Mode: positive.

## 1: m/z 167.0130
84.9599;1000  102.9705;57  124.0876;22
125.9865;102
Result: Likely inorganic or metal-containing ion. RT 4.6 min.

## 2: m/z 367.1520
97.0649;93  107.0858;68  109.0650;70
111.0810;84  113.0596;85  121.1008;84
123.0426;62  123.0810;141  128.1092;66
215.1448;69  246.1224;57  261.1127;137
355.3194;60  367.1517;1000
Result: Ion formula probably C20H24NaO5+. RT 4.7 min.
Possible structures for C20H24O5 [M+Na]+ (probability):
- CCCCC(=O)OCC(C)(C)CC1=C(O)c2ccccc2C(=O)C1=O, p=13%
- CCC(C)C(=O)OCC(C)(C)CC1=C(O)c2ccccc2C(=O)C1=O, p=6%
- not listed, p=81%
Fragment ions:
- m/z 97.0649 C6H9O+
- m/z 107.0858 C8H11+
- m/z 109.0650 C7H9O+
- m/z 111.0810 C7H11O+
- m/z 113.0596 C6H9O2+
- m/z 121.1008 C9H13+
- m/z 123.0426 C5H8NaO2+
- m/z 246.1224 C13H19NaO3+•
- m/z 261.1127 C15H17O4+
- m/z 367.1517 C20H24NaO5+ precursor

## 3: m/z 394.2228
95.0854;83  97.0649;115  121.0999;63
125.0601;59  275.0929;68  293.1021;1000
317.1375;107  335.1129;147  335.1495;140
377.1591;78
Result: Likely formula C21H28O6 ([M+NH4]+, ion C21H32NO6+). RT 4.8 min.
Possible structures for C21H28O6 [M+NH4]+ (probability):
- CC(C)OC(=O)C1C(=O)CC(C)(O)C(C(=O)OC(C)C)C1c1ccccc1, p=6%
- CC(C)OC(=O)C1(C(=O)OC(C)C)CC2(COC(c3ccccc3)OC2)C1, p=4%
- not listed, p=90%
Fragment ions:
- m/z 95.0854 C7H11+
- m/z 97.0649 C6H9O+
- m/z 125.0601 C7H9O2+
- m/z 293.1021 C15H17O6+
- m/z 317.1375 C18H21O5+ (C3H11NO lost)
- m/z 335.1495 C18H23O6+ (C3H9N lost)

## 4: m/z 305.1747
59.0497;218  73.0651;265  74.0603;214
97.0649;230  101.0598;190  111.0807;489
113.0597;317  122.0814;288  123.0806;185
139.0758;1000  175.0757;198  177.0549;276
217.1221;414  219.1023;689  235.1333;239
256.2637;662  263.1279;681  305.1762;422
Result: Likely formula C18H24O4 ([M+H]+, ion C18H25O4+). RT 4.8 min.
Fragment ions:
- m/z 59.0497 C3H7O+
- m/z 73.0651 C4H9O+
- m/z 97.0649 C6H9O+
- m/z 101.0598 C5H9O2+
- m/z 111.0807 C7H11O+
- m/z 113.0597 C6H9O2+
- m/z 139.0758 C8H11O2+
- m/z 175.0757 C11H11O2+
- m/z 177.0549 C10H9O3+
- m/z 217.1221 C14H17O2+ (C4H8O2 lost)
- m/z 219.1023 C13H15O3+ (C5H10O lost)
- m/z 235.1333 C14H19O3+ (C4H6O lost)
- m/z 263.1279 C15H19O4+ (C3H6 lost)
- m/z 305.1762 C18H25O4+ precursor

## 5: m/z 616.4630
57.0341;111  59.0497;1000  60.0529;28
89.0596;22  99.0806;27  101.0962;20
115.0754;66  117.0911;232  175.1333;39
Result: Likely PPG (10), CC(O)COC(C)COC(C)COC(C)COC(C)COC(C)COC(C)COC(C)COC(C)COC(C)CO (C30H62O11, [M+NH4]+). Class: Organooxygen compounds. RT 4.9 min.
Possible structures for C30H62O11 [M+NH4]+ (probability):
- PPG (10), CC(O)COC(C)COC(C)COC(C)COC(C)COC(C)COC(C)COC(C)COC(C)COC(C)CO, p=81%
- CC(O)COC(C)COC(C)COC(C)COC(C)COCC(C)OCC(C)OCC(C)OCC(C)OCC(C)O, p=6%
- not listed, p=13%
Fragment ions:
- m/z 57.0341 C3H5O+
- m/z 59.0497 C3H7O+
- m/z 115.0754 C6H11O2+
- m/z 117.0911 C6H13O2+

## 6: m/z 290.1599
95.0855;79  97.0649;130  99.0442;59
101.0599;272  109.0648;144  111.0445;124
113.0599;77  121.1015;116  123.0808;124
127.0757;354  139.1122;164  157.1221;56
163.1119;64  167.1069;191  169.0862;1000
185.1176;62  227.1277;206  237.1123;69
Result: Likely formula C13H20O6 ([M+NH4]+, ion C13H24NO6+). RT 4.9 min.
Possible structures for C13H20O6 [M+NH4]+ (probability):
- 6,8-dioxotridecanedioic acid, O=C(O)CCCCC(=O)CC(=O)CCCCC(=O)O, p=5%
- CCC1CC(=O)OC(C)CC(=O)OC(C)CC(=O)O1, p=3%
- CC(C)(CC(=O)CC(=O)CC(C)(C)C(=O)O)C(=O)O (in silico), p=3%
- not listed, p=89%
Fragment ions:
- m/z 95.0855 C7H11+
- m/z 97.0649 C6H9O+
- m/z 99.0442 C5H7O2+
- m/z 101.0599 C5H9O2+
- m/z 109.0648 C7H9O+
- m/z 111.0445 C6H7O2+
- m/z 113.0599 C6H9O2+
- m/z 121.1015 C9H13+
- m/z 127.0757 C7H11O2+
- m/z 139.1122 C9H15O+
- m/z 157.1221 C9H17O2+
- m/z 163.1119 C11H15O+
- m/z 167.1069 C10H15O2+
- m/z 169.0862 C9H13O3+
- m/z 185.1176 C10H17O3+
- m/z 227.1277 C12H19O4+ (CH5NO2 lost)
- m/z 237.1123 C13H17O4+ (2 H2O + NH3 lost)

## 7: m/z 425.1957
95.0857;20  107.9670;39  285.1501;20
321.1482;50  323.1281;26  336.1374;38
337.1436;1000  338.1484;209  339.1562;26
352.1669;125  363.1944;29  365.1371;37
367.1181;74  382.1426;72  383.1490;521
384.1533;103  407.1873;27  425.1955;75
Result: Ion formula probably C25H29O6+. RT 5.2 min.
Fragment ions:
- m/z 321.1482 C21H21O3+
- m/z 337.1436 C21H21O4+ (C4H8O2 lost)
- m/z 352.1669 C22H24O4+•
- m/z 367.1181 C21H19O6+ (C4H10 lost)
- m/z 383.1490 C22H23O6+ (C3H6 lost)
- m/z 425.1955 C25H29O6+ precursor

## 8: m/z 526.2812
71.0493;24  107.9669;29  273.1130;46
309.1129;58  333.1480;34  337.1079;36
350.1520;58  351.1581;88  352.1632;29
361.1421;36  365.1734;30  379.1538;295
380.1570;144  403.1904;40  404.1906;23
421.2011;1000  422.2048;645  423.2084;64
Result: Ion formula probably C30H40NO7+. This ion alone may not settle the call. RT 5.4 min.
Fragment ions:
- m/z 273.1130 C16H17O4+
- m/z 309.1129 C19H17O4+
- m/z 379.1538 C23H23O5+
- m/z 421.2011 C26H29O5+

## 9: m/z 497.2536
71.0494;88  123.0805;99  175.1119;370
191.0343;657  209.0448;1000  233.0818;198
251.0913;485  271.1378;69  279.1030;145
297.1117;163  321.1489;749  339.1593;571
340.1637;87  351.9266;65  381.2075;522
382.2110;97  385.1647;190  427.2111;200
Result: Ion formula probably C29H37O7+. RT 5.4 min.
Fragment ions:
- m/z 71.0494 C4H7O+
- m/z 175.1119 C12H15O+
- m/z 191.0343 C10H7O4+
- m/z 209.0448 C10H9O5+
- m/z 233.0818 C13H13O4+
- m/z 251.0913 C13H15O5+
- m/z 279.1030 C18H15O3+
- m/z 297.1117 C18H17O4+
- m/z 321.1489 C21H21O3+
- m/z 339.1593 C21H23O4+
- m/z 381.2075 C24H29O4+
- m/z 385.1647 C22H25O6+
- m/z 427.2111 C25H31O6+ (C4H6O lost)

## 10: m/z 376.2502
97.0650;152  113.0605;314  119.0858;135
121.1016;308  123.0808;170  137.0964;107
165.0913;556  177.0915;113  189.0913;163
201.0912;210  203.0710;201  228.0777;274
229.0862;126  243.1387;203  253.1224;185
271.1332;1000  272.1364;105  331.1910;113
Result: Ranked ion formulas (unconfirmed): C22H34NO4+ (71% of fragment height). By mass alone: 137.0964 C9H13O+, 121.1016 C9H13+, 119.0858 C9H11+, 113.0605 C6H9O2+, 97.0650 C6H9O+. RT 5.5 min.

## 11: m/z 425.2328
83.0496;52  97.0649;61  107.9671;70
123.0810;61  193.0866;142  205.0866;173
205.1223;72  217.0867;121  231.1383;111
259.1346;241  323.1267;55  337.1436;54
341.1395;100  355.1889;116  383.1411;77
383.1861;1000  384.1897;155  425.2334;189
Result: Ion formula probably C26H33O5+. RT 5.5 min.
Fragment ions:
- m/z 83.0496 C5H7O+
- m/z 97.0649 C6H9O+
- m/z 193.0866 C11H13O3+
- m/z 205.0866 C12H13O3+
- m/z 205.1223 C13H17O2+
- m/z 217.0867 C13H13O3+
- m/z 231.1383 C15H19O2+
- m/z 259.1346 C16H19O3+
- m/z 337.1436 C21H21O4+ (C5H12O lost)
- m/z 341.1395 C20H21O5+ (C6H12 lost)
- m/z 383.1861 C23H27O5+ (C3H6 lost)
- m/z 425.2334 C26H33O5+ precursor

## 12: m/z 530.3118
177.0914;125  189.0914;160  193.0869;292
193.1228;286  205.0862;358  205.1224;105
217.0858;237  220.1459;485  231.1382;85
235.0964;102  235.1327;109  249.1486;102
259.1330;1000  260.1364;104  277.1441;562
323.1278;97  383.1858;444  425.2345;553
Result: Likely formula C30H40O7 ([M+NH4]+, ion C30H44NO7+). RT 5.6 min.
Fragment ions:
- m/z 177.0914 C11H13O2+
- m/z 189.0914 C12H13O2+
- m/z 193.0869 C11H13O3+
- m/z 193.1228 C12H17O2+
- m/z 205.0862 C12H13O3+
- m/z 205.1224 C13H17O2+
- m/z 217.0858 C13H13O3+
- m/z 220.1459 C14H20O2+•
- m/z 231.1382 C15H19O2+
- m/z 235.0964 C13H15O4+
- m/z 235.1327 C14H19O3+
- m/z 249.1486 C15H21O3+
- m/z 259.1330 C16H19O3+
- m/z 277.1441 C16H21O4+
- m/z 383.1858 C23H27O5+
- m/z 425.2345 C26H33O5+

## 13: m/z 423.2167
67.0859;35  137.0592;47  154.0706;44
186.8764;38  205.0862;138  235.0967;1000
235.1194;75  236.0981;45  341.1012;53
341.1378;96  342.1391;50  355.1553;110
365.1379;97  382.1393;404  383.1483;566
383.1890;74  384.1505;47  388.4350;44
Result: Ion formula probably C26H31O5+. This scan alone may not settle the call. RT 5.9 min.
Fragment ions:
- m/z 137.0592 C8H9O2+
- m/z 205.0862 C12H13O3+
- m/z 235.0967 C13H15O4+
- m/z 341.1378 C20H21O5+ (C6H10 lost)
- m/z 355.1553 C21H23O5+ (C5H8 lost)
- m/z 365.1379 C22H21O5+ (C4H10 lost)

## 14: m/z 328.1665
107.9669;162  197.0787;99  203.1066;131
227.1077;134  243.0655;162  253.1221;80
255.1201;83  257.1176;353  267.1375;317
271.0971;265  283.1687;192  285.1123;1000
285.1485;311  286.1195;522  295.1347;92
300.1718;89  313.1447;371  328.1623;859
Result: Likely metal adduct ion. RT 6.1 min.

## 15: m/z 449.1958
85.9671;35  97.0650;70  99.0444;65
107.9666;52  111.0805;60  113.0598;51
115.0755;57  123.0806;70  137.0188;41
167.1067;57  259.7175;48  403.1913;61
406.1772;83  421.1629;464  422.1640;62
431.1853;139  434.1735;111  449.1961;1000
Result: Ranked ion formulas (unconfirmed): C19H33N2O8S+ (83% of fragment height). Neutral losses: H2O to 431.1853, CH2O2 to 403.1913. By mass alone: 115.0755 C6H11O2+, 113.0598 C6H9O2+, 111.0805 C7H11O+, 99.0444 C5H7O2+, 97.0650 C6H9O+. RT 6.3 min.

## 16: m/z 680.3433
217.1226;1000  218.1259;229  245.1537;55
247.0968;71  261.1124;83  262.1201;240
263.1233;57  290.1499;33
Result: Ion formula probably C38H50NO10+. This scan alone may not settle the call. RT 6.4 min.
Fragment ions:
- m/z 217.1226 C14H17O2+
- m/z 245.1537 C16H21O2+
- m/z 247.0968 C14H15O4+
- m/z 261.1124 C15H17O4+
- m/z 262.1201 C15H18O4+•

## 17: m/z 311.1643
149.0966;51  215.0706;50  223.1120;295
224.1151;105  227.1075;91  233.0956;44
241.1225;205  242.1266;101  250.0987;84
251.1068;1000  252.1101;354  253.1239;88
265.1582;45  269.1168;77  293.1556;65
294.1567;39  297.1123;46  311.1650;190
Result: Likely formula C20H22O3 ([M+H]+, ion C20H23O3+). RT 6.8 min.
Fragment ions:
- m/z 149.0966 C10H13O+
- m/z 215.0706 C13H11O3+ (C7H12 lost)
- m/z 223.1120 C16H15O+ (C4H8O2 lost)
- m/z 227.1075 C15H15O2+ (C5H8O lost)
- m/z 233.0956 C17H13O+ (C3H10O2 lost)
- m/z 241.1225 C16H17O2+ (C4H6O lost)
- m/z 251.1068 C17H15O2+ (C3H8O lost)
- m/z 253.1239 C17H17O2+ (C3H6O lost)
- m/z 265.1582 C19H21O+ (CH2O2 lost)
- m/z 269.1168 C17H17O3+ (C3H6 lost)
- m/z 293.1556 C20H21O2+ (H2O lost)
- m/z 311.1650 C20H23O3+ precursor

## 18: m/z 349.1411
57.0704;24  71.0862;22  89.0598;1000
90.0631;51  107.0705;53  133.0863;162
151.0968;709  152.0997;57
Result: Likely formula C20H22O4 ([M+Na]+, ion C20H22NaO4+). This ion alone may not settle the call. RT 6.8 min.
Fragment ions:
- m/z 107.0705 C4H11O3+
- m/z 151.0968 C6H15O4+

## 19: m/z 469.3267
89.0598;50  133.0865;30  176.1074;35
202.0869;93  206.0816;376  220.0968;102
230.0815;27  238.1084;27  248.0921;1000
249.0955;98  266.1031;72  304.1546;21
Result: Likely formula C25H41NO6 ([M+NH4]+, ion C25H45N2O6+). RT 7.0 min.
Fragment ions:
- m/z 202.0869 C12H12NO2+
- m/z 206.0816 C11H12NO3+
- m/z 220.0968 C12H14NO3+
- m/z 248.0921 C13H14NO4+

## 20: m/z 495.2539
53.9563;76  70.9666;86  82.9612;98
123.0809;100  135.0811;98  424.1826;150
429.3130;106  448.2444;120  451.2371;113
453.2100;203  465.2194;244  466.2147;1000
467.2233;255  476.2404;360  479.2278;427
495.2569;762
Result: Neutral losses: C2H4 to 467.2233. By mass alone: 135.0811 C9H11O+. RT 7.0 min.

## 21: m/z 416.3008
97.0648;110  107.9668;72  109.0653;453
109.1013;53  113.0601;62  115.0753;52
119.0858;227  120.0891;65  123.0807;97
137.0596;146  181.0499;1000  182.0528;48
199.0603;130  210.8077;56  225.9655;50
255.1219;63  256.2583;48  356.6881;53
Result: By mass alone: 119.0858 C9H11+, 113.0601 C6H9O2+, 109.1013 C8H13+, 109.0653 C7H9O+. RT 7.1 min.

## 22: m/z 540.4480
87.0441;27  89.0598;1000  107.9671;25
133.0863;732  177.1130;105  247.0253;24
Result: [M+NH4]+ of C28H58O8; a weak lead is CCCCCCCCCCCCCCOCCOCCOCCOCCOCCOCCOCCO or something close to it. Class: Organooxygen compounds. RT 7.1 min.
Possible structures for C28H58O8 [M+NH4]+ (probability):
- CCCCCCCCCCCCCCOCCOCCOCCOCCOCCOCCOCCO, p=58%
- not listed, p=42%

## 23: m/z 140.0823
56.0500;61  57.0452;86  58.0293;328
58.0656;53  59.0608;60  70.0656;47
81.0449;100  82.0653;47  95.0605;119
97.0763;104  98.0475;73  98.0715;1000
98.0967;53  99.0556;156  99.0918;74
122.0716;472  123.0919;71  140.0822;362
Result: Likely formula C6H9N3O ([M+H]+, ion C6H10N3O+). RT 8.2 min.
Fragment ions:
- m/z 56.0500 C3H6N+ (C3H4N2O lost)
- m/z 57.0452 C2H5N2+ (C4H5NO lost)
- m/z 58.0293 C2H4NO+ (C4H6N2 lost)
- m/z 58.0656 C3H8N+ (C3H2N2O lost)
- m/z 59.0608 C2H7N2+ (C4H3NO lost)
- m/z 70.0656 C4H8N+ (C2H2N2O lost)
- m/z 81.0449 C4H5N2+ (C2H5NO lost)
- m/z 82.0653 C5H8N+ (CH2N2O lost)
- m/z 95.0605 C5H7N2+ (CH3NO lost)
- m/z 97.0763 C5H9N2+ (HNCO lost)
- m/z 98.0715 C4H8N3+ (C2H2O lost)
- m/z 99.0556 C4H7N2O+ (C2H3N lost)
- m/z 122.0716 C6H8N3+ (H2O lost)
- m/z 140.0822 C6H10N3O+ precursor

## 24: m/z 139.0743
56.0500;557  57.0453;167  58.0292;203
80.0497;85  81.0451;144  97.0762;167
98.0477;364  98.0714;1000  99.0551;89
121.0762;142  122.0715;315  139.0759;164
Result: By mass alone: 122.0715 C6H8N3+, 99.0551 C4H7N2O+, 98.0714 C4H8N3+, 97.0762 C5H9N2+, 81.0451 C4H5N2+, 80.0497 C5H6N+. RT 9.8 min.

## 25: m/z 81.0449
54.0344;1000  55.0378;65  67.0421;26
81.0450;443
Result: Likely formula C4H4N2 ([M+H]+, ion C4H5N2+). RT 10.8 min.
Possible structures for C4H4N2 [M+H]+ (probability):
- Pyrimidine, c1cncnc1, p=11%
- Pyrazine, c1cnccn1, p=11%
- Pyridazine, c1ccnnc1, p=11%
- not listed, p=67%
Fragment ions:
- m/z 54.0344 C3H4N+ (HCN lost)
- m/z 81.0450 C4H5N2+ precursor

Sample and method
Species: Homo sapiens
Instrument: Q Exactive
Method: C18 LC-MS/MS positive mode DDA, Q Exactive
Material: tooth crown (enamel and dentin)
Treatment: peroxymonosulfate bleaching
Title: phase 3 300 human teeth samples
